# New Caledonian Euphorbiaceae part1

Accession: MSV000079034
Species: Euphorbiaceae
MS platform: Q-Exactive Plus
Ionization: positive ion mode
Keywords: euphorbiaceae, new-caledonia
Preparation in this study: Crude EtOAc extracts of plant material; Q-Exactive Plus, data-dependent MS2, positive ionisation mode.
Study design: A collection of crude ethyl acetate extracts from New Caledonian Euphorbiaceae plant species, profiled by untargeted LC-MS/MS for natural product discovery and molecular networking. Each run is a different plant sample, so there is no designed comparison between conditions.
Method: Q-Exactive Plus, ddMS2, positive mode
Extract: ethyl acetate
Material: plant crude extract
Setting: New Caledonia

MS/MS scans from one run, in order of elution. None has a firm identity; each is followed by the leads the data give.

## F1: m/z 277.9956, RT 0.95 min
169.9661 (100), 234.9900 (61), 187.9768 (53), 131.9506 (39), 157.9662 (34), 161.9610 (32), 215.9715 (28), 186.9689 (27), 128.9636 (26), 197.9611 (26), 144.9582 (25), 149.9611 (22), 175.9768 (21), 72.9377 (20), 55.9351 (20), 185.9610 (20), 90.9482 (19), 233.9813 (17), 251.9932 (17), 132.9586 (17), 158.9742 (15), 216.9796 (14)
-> Reads as inorganic or metal-containing ion. Confidence 0.65.

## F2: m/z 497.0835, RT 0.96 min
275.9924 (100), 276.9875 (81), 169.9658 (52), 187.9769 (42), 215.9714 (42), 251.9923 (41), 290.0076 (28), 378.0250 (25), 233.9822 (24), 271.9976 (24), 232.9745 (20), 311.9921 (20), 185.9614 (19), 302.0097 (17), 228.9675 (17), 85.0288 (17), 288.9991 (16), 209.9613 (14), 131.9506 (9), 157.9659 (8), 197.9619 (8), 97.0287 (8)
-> Reads as inorganic or metal-containing ion. Confidence 0.80.

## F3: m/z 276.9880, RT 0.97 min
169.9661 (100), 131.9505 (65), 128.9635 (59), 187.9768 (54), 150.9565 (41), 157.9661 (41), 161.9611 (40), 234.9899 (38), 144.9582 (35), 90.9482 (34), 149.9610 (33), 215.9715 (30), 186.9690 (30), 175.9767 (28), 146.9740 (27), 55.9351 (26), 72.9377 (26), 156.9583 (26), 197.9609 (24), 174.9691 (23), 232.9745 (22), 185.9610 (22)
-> Reads as inorganic or metal-containing ion. Confidence 0.80.

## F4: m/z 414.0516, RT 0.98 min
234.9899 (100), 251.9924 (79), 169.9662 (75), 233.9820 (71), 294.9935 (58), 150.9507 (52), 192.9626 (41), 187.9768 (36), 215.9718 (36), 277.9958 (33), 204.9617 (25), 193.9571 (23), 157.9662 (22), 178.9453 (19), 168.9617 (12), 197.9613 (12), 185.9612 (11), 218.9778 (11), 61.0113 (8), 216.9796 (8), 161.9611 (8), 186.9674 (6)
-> Reads as inorganic or metal-containing ion. Confidence 0.65.

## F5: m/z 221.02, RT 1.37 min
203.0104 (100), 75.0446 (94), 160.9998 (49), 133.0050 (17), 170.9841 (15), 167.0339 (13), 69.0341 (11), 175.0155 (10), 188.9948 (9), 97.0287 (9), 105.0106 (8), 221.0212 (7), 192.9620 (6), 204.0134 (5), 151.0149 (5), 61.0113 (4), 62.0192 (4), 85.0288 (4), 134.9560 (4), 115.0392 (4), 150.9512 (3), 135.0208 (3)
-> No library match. Formula: undetermined. Low-mass fragments fit 97.0287 C5H5O2+, 75.0446 C3H7O2+, 69.0341 C4H5O+.

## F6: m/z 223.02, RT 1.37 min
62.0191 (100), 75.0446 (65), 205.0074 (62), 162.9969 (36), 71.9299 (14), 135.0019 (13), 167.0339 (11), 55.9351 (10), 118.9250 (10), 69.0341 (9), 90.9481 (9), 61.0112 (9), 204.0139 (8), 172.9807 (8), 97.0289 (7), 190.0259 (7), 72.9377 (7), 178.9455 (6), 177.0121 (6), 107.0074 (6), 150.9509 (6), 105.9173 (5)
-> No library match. Formula: undetermined. Low-mass fragments fit 97.0289 C5H5O2+, 69.0341 C4H5O+.

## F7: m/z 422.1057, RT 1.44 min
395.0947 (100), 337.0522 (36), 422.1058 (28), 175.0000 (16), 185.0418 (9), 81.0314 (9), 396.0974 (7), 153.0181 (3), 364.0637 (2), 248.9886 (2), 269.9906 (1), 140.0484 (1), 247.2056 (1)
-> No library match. Formula: undetermined.

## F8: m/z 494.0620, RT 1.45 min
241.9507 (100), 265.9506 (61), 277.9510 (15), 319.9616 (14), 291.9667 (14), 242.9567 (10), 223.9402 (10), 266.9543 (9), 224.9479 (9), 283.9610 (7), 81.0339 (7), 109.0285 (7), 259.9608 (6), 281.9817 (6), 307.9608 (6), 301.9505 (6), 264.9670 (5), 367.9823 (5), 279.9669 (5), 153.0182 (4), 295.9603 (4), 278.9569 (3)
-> Reads as inorganic or metal-containing ion. Confidence 0.65.

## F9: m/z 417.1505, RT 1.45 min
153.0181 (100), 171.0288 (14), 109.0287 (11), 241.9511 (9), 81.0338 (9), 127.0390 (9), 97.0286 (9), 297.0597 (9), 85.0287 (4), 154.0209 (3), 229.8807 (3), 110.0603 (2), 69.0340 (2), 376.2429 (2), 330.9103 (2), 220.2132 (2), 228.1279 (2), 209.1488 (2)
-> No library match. Formula: undetermined. Low-mass fragments fit 109.0287 C6H5O2+, 97.0286 C5H5O2+, 81.0338 C5H5O+.

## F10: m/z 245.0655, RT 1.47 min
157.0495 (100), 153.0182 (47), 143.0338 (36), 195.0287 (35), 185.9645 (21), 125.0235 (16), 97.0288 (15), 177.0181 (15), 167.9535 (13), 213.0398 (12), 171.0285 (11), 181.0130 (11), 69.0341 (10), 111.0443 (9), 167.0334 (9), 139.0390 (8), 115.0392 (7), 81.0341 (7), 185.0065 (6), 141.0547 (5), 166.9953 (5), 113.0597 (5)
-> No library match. Formula: undetermined. Low-mass fragments fit 115.0392 C5H7O3+, 97.0288 C5H5O2+, 81.0341 C5H5O+, 69.0341 C4H5O+.

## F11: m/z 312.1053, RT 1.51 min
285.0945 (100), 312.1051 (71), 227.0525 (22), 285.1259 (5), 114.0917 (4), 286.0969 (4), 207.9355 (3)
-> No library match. Formula: undetermined.

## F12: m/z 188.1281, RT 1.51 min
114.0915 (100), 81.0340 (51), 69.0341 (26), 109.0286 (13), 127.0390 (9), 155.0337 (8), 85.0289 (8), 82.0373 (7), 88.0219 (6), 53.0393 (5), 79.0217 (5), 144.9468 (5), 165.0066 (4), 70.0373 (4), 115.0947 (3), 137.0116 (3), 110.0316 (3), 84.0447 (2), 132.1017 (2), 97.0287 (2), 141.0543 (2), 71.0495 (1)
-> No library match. Formula: undetermined. Low-mass fragments fit 85.0289 C4H5O2+, 69.0341 C4H5O+, 53.0393 C4H5+.

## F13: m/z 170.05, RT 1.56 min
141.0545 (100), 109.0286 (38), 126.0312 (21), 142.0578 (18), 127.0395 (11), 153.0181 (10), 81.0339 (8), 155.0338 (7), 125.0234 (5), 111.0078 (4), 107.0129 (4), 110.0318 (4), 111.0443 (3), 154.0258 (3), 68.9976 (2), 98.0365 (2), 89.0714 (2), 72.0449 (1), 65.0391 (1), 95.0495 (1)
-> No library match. Formula: undetermined.

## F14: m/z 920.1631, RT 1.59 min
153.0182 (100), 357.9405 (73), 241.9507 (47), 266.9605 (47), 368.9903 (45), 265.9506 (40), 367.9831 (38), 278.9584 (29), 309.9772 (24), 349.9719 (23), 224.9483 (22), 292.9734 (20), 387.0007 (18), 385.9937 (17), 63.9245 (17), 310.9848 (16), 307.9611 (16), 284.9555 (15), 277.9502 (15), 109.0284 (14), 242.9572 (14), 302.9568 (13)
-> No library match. Formula: undetermined.

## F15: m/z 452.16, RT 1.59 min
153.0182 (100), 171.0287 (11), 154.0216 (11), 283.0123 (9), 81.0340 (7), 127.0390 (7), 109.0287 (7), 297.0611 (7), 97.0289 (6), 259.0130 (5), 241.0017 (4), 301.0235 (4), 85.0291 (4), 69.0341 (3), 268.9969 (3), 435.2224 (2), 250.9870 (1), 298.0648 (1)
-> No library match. Formula: undetermined. Low-mass fragments fit 109.0287 C6H5O2+, 97.0289 C5H5O2+, 81.0340 C5H5O+.

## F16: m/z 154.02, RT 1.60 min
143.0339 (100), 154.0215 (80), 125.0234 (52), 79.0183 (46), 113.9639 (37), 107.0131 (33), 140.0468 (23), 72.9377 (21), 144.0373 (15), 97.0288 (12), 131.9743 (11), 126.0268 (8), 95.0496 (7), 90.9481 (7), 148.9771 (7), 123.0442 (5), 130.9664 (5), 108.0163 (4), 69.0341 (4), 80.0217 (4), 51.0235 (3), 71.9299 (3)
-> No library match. Formula: undetermined. Low-mass fragments fit 79.0183 C5H3O+.

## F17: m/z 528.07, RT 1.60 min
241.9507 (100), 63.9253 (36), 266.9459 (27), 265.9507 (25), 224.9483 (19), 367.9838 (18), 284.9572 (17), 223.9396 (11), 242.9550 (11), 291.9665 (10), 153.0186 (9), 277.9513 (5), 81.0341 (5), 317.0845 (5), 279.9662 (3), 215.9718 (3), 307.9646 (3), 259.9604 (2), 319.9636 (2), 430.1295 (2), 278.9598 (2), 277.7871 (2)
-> Reads as inorganic or metal-containing ion. Confidence 0.80.

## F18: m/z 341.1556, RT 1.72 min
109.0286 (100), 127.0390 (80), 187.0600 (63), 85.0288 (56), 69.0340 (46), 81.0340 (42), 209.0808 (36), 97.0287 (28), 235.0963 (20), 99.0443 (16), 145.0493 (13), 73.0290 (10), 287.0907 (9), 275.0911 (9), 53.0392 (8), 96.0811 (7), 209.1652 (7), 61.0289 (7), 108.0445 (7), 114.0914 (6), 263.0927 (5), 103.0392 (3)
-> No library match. Formula: undetermined. Low-mass fragments fit 109.0286 C6H5O2+, 99.0443 C5H7O2+, 97.0287 C5H5O2+, 96.0811 C6H10N+, 85.0288 C4H5O2+, 81.0340 C5H5O+, 73.0290 C3H5O2+, 69.0340 C4H5O+, 61.0289 C2H5O2+, 53.0392 C4H5+.

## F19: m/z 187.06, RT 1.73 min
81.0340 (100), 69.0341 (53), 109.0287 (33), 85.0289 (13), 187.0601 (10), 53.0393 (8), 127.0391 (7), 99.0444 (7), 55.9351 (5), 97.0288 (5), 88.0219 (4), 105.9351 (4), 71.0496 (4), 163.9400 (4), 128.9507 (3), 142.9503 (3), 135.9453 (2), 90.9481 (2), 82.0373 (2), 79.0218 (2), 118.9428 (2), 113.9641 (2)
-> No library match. Formula: undetermined. Low-mass fragments fit 109.0287 C6H5O2+, 99.0444 C5H7O2+, 97.0288 C5H5O2+, 85.0289 C4H5O2+, 81.0340 C5H5O+, 69.0341 C4H5O+, 53.0393 C4H5+.

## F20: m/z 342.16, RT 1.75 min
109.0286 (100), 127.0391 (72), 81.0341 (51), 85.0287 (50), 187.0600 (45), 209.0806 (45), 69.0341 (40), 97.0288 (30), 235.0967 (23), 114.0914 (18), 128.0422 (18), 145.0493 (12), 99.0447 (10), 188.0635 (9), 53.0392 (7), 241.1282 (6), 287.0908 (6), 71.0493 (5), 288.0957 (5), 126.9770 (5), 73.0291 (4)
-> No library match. Formula: undetermined. Low-mass fragments fit 109.0286 C6H5O2+, 99.0447 C5H7O2+, 97.0288 C5H5O2+, 85.0287 C4H5O2+, 81.0341 C5H5O+, 69.0341 C4H5O+, 53.0392 C4H5+.

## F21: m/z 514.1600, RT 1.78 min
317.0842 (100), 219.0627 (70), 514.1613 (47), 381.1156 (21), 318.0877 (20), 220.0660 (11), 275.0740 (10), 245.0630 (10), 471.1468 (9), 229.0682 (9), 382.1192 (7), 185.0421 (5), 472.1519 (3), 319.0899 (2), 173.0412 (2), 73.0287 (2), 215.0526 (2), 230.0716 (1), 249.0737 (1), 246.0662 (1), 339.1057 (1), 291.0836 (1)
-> C21H30NaO13+; most likely C21H30O13 as [M+Na]+. No structure assigned. What was isolated is the M+1 isotope of that ion. Confidence 0.80.

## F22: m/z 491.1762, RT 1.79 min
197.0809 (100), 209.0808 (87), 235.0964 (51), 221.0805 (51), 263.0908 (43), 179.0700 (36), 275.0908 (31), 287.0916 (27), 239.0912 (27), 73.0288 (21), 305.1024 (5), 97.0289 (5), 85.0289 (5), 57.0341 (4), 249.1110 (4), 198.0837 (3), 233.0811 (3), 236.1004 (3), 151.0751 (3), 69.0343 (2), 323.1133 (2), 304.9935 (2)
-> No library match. Formula: undetermined. Low-mass fragments fit 97.0289 C5H5O2+, 85.0289 C4H5O2+, 73.0288 C3H5O2+.
